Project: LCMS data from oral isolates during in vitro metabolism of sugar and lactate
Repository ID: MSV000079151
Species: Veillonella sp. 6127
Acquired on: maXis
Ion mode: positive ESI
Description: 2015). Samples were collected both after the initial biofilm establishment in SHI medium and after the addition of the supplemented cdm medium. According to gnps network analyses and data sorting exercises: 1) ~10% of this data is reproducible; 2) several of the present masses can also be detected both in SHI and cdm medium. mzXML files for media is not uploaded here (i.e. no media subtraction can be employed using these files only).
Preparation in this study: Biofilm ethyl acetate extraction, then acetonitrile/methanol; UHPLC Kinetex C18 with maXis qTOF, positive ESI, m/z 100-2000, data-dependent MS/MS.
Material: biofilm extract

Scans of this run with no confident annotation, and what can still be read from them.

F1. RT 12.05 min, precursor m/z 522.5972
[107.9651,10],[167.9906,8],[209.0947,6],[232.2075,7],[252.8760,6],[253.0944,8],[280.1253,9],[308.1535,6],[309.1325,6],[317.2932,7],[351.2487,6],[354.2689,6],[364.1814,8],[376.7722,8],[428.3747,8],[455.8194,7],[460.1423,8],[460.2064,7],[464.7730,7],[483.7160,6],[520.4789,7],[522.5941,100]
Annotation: Ion formula probably C36H76N+. This scan alone may not settle the call.

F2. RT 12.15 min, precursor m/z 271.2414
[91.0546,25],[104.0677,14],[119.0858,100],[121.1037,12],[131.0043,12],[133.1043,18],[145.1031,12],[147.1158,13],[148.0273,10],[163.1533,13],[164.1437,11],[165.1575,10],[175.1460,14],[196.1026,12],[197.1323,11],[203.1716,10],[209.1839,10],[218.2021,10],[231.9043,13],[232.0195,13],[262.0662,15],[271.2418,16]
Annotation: Ion formula probably C20H31+. This scan alone may not settle the call.

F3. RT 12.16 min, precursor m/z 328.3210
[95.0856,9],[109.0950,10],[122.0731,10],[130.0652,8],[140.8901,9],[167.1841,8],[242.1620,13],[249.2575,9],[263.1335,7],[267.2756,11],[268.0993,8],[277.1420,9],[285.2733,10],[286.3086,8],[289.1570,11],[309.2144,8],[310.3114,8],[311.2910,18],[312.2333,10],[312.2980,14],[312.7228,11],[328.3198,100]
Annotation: Ion formula probably C20H42NO2+.
